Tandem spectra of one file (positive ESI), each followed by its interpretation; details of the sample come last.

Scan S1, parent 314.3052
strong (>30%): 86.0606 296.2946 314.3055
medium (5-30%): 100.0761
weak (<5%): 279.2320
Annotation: A weak lead: SPB 19:1;O2, C19H39NO2, [M+H]+. Retention time: 9.9 min.
Peak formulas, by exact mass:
- 314.3055 precursor
- 296.2946 C19H38NO+ (H2O lost)
- 100.0761 C5H10NO+
- 86.0606 C4H8NO+

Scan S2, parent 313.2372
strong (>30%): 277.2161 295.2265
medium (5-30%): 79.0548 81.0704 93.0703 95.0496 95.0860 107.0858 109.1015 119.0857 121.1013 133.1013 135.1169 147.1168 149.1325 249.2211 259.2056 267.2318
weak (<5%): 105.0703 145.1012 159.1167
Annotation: C18H33O4+; most likely C18H32O4 as [M+H]+. No structure assigned. Retention time: 9.9 min.
Peak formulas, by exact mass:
- 277.2161 C18H29O2+ (2 H2O lost)
- 267.2318 C17H31O2+ (CH2O2 lost)
- 259.2056 C18H27O+ (3 H2O lost)
- 249.2211 C17H29O+ (CH2O2 + H2O lost)
- 159.1167 C12H15+
- 149.1325 C11H17+
- 147.1168 C11H15+
- 145.1012 C11H13+
- 135.1169 C10H15+
- 133.1013 C10H13+
- 119.0857 C9H11+
- 109.1015 C8H13+
- 107.0858 C8H11+
- 105.0703 C8H9+
- 95.0860 C7H11+
- 95.0496 C6H7O+
- 93.0703 C7H9+
- 81.0704 C6H9+
- 79.0548 C6H7+

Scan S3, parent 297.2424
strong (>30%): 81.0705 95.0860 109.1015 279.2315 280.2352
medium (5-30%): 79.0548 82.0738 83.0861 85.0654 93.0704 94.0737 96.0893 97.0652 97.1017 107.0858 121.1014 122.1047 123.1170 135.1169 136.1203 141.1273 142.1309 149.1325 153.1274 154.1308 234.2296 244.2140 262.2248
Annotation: The ion is C18H33O3+. Retention time: 10.3 min.
Peak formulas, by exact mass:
- 153.1274 C10H17O+
- 149.1325 C11H17+
- 141.1273 C9H17O+
- 135.1169 C10H15+
- 123.1170 C9H15+
- 109.1015 C8H13+
- 107.0858 C8H11+
- 97.1017 C7H13+
- 97.0652 C6H9O+
- 95.0860 C7H11+
- 93.0704 C7H9+
- 85.0654 C5H9O+
- 83.0861 C6H11+
- 81.0705 C6H9+
- 79.0548 C6H7+

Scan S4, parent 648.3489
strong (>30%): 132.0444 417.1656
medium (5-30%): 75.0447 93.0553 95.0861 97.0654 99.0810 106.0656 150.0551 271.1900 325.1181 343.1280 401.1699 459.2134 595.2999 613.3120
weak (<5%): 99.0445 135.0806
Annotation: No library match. Formula candidates: C33H50N3O10+, score 0.23. Fragments with one fitting formula: 150.0551 C8H8NO2+, 132.0444 C8H6NO+, 106.0656 C7H8N+, 99.0810 C6H11O+, 97.0654 C6H9O+, 95.0861 C7H11+, 93.0553 C3H9O3+, 75.0447 C3H7O2+. Retention time: 9.7 min.

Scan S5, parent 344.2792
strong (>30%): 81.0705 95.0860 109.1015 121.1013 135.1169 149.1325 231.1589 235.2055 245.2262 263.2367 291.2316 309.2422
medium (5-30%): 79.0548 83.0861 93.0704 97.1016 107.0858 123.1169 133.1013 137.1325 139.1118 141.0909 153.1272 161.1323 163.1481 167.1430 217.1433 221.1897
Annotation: C19H38NO4+; most likely C19H34O4 as [M+NH4]+. No structure assigned. Retention time: 9.9 min.
Peak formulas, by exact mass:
- 263.2367 C18H31O+ (CH7NO3 lost)
- 245.2262 C18H29+ (CH9NO4 lost)
- 235.2055 C16H27O+
- 231.1589 C12H23O4+
- 217.1433 C11H21O4+
- 167.1430 C11H19O+
- 163.1481 C12H19+
- 161.1323 C12H17+
- 153.1272 C10H17O+
- 149.1325 C11H17+
- 141.0909 C8H13O2+
- 139.1118 C9H15O+
- 137.1325 C10H17+
- 135.1169 C10H15+
- 133.1013 C10H13+
- 123.1169 C9H15+
- 109.1015 C8H13+
- 107.0858 C8H11+
- 97.1016 C7H13+
- 95.0860 C7H11+
- 93.0704 C7H9+
- 83.0861 C6H11+
- 81.0705 C6H9+
- 79.0548 C6H7+

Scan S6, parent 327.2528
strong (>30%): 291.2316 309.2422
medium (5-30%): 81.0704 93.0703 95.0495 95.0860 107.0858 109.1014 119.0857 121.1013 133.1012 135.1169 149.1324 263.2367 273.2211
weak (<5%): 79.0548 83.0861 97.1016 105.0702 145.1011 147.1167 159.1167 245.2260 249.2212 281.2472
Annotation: The ion is C19H35O4+. Retention time: 10.1 min.

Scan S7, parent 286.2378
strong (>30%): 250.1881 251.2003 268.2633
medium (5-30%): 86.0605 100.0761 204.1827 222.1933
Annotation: Tentative composition C16H32NO3+. This spectrum alone may not be enough to confirm it. Much of the strong signal is not assigned to this ion. Retention time: 9.5 min.

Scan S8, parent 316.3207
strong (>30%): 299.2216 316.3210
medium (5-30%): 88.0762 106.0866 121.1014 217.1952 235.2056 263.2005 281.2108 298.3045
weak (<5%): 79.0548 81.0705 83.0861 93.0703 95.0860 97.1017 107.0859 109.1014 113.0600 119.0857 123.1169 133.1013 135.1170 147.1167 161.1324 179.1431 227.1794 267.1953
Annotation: The ion is C19H42NO2+. A better scan would help confirm this. Retention time: 10.0 min.

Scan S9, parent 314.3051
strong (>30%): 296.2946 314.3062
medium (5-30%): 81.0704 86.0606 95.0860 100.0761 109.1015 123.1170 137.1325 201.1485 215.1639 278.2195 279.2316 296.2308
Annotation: A weak lead: SPB 19:1;O2, C19H39NO2, [M+H]+. Retention time: 10.0 min.
Peak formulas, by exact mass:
- 314.3062 precursor
- 296.2946 C19H38NO+ (H2O lost)
- 137.1325 C10H17+
- 123.1170 C9H15+
- 109.1015 C8H13+
- 100.0761 C5H10NO+
- 95.0860 C7H11+
- 86.0606 C4H8NO+
- 81.0704 C6H9+

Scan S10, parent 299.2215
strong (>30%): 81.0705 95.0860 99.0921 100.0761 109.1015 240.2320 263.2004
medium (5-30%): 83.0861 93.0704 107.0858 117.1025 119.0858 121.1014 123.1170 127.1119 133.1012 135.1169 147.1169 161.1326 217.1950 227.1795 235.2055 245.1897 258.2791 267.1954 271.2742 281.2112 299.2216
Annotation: The ion is C17H31O4+. Retention time: 9.9 min.
Peak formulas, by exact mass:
- 299.2216 precursor
- 281.2112 C17H29O3+ (H2O lost)
- 267.1954 C16H27O3+ (CH4O lost)
- 263.2004 C17H27O2+ (2 H2O lost)
- 245.1897 C17H25O+ (3 H2O lost)
- 235.2055 C16H27O+ (CH2O2 + H2O lost)
- 227.1795 C17H23+ (H8O4 lost)
- 217.1950 C16H25+ (CH6O4 lost)
- 161.1326 C12H17+
- 147.1169 C11H15+
- 135.1169 C10H15+
- 133.1012 C10H13+
- 127.1119 C8H15O+
- 123.1170 C9H15+
- 119.0858 C9H11+
- 109.1015 C8H13+
- 107.0858 C8H11+
- 95.0860 C7H11+
- 93.0704 C7H9+
- 83.0861 C6H11+
- 81.0705 C6H9+

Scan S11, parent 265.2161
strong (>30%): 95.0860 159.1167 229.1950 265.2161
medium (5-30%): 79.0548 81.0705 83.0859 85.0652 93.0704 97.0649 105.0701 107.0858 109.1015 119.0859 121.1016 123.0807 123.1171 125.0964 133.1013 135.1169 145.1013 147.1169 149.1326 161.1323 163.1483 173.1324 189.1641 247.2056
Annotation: The ion is C17H29O2+. A better scan would help confirm this. Retention time: 10.2 min.
Peak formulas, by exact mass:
- 265.2161 precursor
- 247.2056 C17H27O+ (H2O lost)
- 229.1950 C17H25+ (2 H2O lost)
- 189.1641 C14H21+ (C3H8O2 lost)
- 163.1483 C12H19+
- 161.1323 C12H17+
- 149.1326 C11H17+
- 147.1169 C11H15+
- 145.1013 C11H13+
- 135.1169 C10H15+
- 133.1013 C10H13+
- 125.0964 C8H13O+
- 123.1171 C9H15+
- 123.0807 C8H11O+
- 119.0859 C9H11+
- 109.1015 C8H13+
- 107.0858 C8H11+
- 105.0701 C8H9+
- 97.0649 C6H9O+
- 95.0860 C7H11+
- 93.0704 C7H9+
- 85.0652 C5H9O+
- 83.0859 C6H11+
- 81.0705 C6H9+
- 79.0548 C6H7+

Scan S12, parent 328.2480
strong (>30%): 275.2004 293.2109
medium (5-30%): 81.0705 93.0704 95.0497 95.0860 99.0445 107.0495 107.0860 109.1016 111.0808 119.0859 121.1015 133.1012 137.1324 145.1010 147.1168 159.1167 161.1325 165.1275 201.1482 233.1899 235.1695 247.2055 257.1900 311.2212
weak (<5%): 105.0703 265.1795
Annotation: Tentative composition C18H34NO4+. This spectrum alone may not be enough to confirm it. Retention time: 9.6 min.
Peak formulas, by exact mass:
- 275.2004 C18H27O2+ (2 H2O + NH3 lost)
- 265.1795 C16H25O3+ (C2H9NO lost)
- 257.1900 C18H25O+ (H9NO3 lost)
- 247.2055 C17H27O+ (CH7NO3 lost)
- 235.1695 C15H23O2+ (C3H11NO2 lost)
- 233.1899 C16H25O+ (C2H9NO3 lost)
- 201.1482 C11H21O3+
- 165.1275 C11H17O+
- 161.1325 C12H17+
- 159.1167 C12H15+
- 147.1168 C11H15+
- 145.1010 C11H13+
- 137.1324 C10H17+
- 133.1012 C10H13+
- 119.0859 C9H11+
- 111.0808 C7H11O+
- 109.1016 C8H13+
- 107.0860 C8H11+
- 107.0495 C7H7O+
- 105.0703 C8H9+
- 99.0445 C5H7O2+
- 95.0860 C7H11+
- 95.0497 C6H7O+
- 93.0704 C7H9+
- 81.0705 C6H9+

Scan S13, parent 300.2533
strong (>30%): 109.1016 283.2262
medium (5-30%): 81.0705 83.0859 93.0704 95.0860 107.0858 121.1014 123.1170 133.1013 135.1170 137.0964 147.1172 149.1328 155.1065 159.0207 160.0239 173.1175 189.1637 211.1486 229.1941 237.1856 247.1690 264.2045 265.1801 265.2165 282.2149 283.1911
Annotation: C17H34NO3+; most likely C17H30O3 as [M+NH4]+. No structure assigned. Retention time: 9.4 min.
Peak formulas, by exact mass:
- 265.2165 C17H29O2+ (H2O + NH3 lost)
- 237.1856 C15H25O2+ (C2H9NO lost)
- 189.1637 C14H21+
- 173.1175 C9H17O3+
- 155.1065 C9H15O2+
- 149.1328 C11H17+
- 147.1172 C11H15+
- 137.0964 C9H13O+
- 135.1170 C10H15+
- 133.1013 C10H13+
- 123.1170 C9H15+
- 109.1016 C8H13+
- 107.0858 C8H11+
- 95.0860 C7H11+
- 93.0704 C7H9+
- 83.0859 C6H11+
- 81.0705 C6H9+

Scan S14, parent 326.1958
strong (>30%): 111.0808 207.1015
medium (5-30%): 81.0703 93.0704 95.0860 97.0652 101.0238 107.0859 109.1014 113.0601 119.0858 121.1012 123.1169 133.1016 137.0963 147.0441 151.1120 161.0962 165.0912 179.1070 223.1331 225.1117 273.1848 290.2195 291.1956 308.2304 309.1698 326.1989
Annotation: C17H28NO5+; most likely C17H24O5 as [M+NH4]+. No structure assigned. Retention time: 9.8 min.
Peak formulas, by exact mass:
- 326.1989 precursor
- 309.1698 C17H25O5+ (NH3 lost)
- 223.1331 C13H19O3+
- 207.1015 C12H15O3+
- 179.1070 C11H15O2+
- 165.0912 C10H13O2+
- 161.0962 C11H13O+
- 151.1120 C10H15O+
- 147.0441 C9H7O2+
- 137.0963 C9H13O+
- 133.1016 C10H13+
- 123.1169 C9H15+
- 119.0858 C9H11+
- 113.0601 C6H9O2+
- 111.0808 C7H11O+
- 109.1014 C8H13+
- 107.0859 C8H11+
- 101.0238 C4H5O3+
- 97.0652 C6H9O+
- 95.0860 C7H11+
- 93.0704 C7H9+
- 81.0703 C6H9+

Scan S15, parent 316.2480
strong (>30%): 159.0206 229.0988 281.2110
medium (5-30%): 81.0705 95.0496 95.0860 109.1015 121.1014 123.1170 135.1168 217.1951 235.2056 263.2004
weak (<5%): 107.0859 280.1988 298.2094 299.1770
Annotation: C17H34NO4+; most likely C17H30O4 as [M+NH4]+. No structure assigned. Much of the strong signal is not assigned to this ion. Retention time: 9.4 min.

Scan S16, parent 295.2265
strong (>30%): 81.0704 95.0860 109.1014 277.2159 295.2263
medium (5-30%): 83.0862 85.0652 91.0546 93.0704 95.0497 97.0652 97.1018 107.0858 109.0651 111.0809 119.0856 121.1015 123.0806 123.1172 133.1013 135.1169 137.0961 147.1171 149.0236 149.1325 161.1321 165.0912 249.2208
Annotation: The ion is C18H31O3+. Retention time: 9.9 min.
Peak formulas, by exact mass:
- 295.2263 precursor
- 165.0912 C10H13O2+
- 161.1321 C12H17+
- 149.1325 C11H17+
- 147.1171 C11H15+
- 137.0961 C9H13O+
- 135.1169 C10H15+
- 133.1013 C10H13+
- 123.1172 C9H15+
- 123.0806 C8H11O+
- 119.0856 C9H11+
- 111.0809 C7H11O+
- 109.1014 C8H13+
- 109.0651 C7H9O+
- 107.0858 C8H11+
- 97.1018 C7H13+
- 97.0652 C6H9O+
- 95.0860 C7H11+
- 95.0497 C6H7O+
- 93.0704 C7H9+
- 91.0546 C7H7+
- 85.0652 C5H9O+
- 83.0862 C6H11+
- 81.0704 C6H9+

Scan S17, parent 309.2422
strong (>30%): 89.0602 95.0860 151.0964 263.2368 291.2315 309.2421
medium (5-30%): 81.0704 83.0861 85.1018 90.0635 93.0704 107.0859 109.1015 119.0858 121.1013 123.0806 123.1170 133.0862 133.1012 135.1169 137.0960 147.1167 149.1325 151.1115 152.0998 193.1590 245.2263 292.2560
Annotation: The ion is C19H33O3+. Retention time: 10.3 min.
Peak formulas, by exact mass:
- 309.2421 precursor
- 263.2368 C18H31O+ (CH2O2 lost)
- 245.2263 C18H29+ (CH2O2 + H2O lost)
- 193.1590 C13H21O+
- 151.1115 C10H15O+
- 149.1325 C11H17+
- 147.1167 C11H15+
- 137.0960 C9H13O+
- 135.1169 C10H15+
- 133.1012 C10H13+
- 123.1170 C9H15+
- 123.0806 C8H11O+
- 119.0858 C9H11+
- 109.1015 C8H13+
- 107.0859 C8H11+
- 95.0860 C7H11+
- 93.0704 C7H9+
- 85.1018 C6H13+
- 83.0861 C6H11+
- 81.0704 C6H9+

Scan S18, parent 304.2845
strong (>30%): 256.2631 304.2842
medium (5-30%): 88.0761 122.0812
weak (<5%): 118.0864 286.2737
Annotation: The ion is C17H38NO3+. Retention time: 9.4 min.

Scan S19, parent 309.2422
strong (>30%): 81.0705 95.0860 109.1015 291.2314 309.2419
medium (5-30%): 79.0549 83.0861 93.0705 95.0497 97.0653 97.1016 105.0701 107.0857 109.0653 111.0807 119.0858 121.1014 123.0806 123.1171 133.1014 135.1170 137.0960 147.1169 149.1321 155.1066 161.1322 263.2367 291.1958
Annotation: The ion is C19H33O3+. Retention time: 10.1 min.
Peak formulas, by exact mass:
- 309.2419 precursor
- 263.2367 C18H31O+ (CH2O2 lost)
- 161.1322 C12H17+
- 155.1066 C9H15O2+
- 149.1321 C11H17+
- 147.1169 C11H15+
- 137.0960 C9H13O+
- 135.1170 C10H15+
- 133.1014 C10H13+
- 123.1171 C9H15+
- 123.0806 C8H11O+
- 119.0858 C9H11+
- 111.0807 C7H11O+
- 109.1015 C8H13+
- 109.0653 C7H9O+
- 107.0857 C8H11+
- 105.0701 C8H9+
- 97.1016 C7H13+
- 97.0653 C6H9O+
- 95.0860 C7H11+
- 95.0497 C6H7O+
- 93.0705 C7H9+
- 83.0861 C6H11+
- 81.0705 C6H9+
- 79.0549 C6H7+

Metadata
Mass spectrometer: Q Exactive
Run type: blank
Data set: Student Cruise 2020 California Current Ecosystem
